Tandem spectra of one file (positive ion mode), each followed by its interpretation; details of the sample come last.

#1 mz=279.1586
57.071 27 C4H9+
149.023 100 C8H5O3+
150.027 4
Interpretation: Tentatively Dibutyl phthalate, CCCCOC(=O)c1ccccc1C(=O)OCCCC or a related isomer (C16H22O4, [M+H]+). Likely class: Benzene and substituted derivatives. Confidence 0.55. RT 7.6 min. CE 30.
Ranked candidates for C16H22O4 [M+H]+: Dibutyl phthalate, CCCCOC(=O)c1ccccc1C(=O)OCCCC 55%; Diisobutyl phthalate, CC(C)COC(=O)c1ccccc1C(=O)OCC(C)C 11%; none of these 34%

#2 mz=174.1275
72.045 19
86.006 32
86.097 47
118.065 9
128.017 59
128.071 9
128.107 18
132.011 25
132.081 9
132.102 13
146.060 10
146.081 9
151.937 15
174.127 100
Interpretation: Ion formula probably C12H16N+. This spectrum alone may not be enough to confirm it. The spectrum may be mixed. RT 7.6 min. CE 30.

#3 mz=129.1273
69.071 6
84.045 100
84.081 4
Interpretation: Ion formula probably C8H17O+. This ion alone may not settle the call. Much of the strong signal is not assigned to this ion. The spectrum may be mixed. RT 7.6 min. CE 30.

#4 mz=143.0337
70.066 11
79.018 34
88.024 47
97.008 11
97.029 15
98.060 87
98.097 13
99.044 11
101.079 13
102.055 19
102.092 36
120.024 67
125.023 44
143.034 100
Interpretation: Mass differences fit H2O to 125.023, CH2O2 + H2O to 79.018. Fragments with one fitting formula: 125.023 C6H5O3+, 99.044 C5H7O2+, 97.029 C5H5O2+, 79.018 C5H3O+. The spectrum may be mixed. RT 7.6 min. CE 30.

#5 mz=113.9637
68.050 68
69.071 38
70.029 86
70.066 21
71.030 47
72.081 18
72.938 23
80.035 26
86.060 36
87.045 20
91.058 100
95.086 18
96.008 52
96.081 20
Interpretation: No annotation. The spectrum may be mixed. RT 7.6 min. CE 30.

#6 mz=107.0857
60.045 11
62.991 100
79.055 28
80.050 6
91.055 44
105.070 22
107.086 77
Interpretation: Composition C8H11+; not identified further. RT 7.6 min. CE 30.

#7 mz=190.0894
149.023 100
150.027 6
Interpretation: Ion formula probably C8H16NO2S+. This spectrum alone may not be enough to confirm it. Much of the strong signal is not assigned to this ion. The spectrum may be mixed. RT 7.6 min. CE 30.

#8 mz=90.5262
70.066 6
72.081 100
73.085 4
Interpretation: Not annotated. The spectrum may be mixed. RT 7.6 min. CE 30.

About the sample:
Organism: Mus musculus
Instrument: Thermo Q Exactive Orbitrap
Material: kidney
Strain: C57BL/6
Treatment: sham surgery
Method: positive mode
Time: day 21 after surgery
Title: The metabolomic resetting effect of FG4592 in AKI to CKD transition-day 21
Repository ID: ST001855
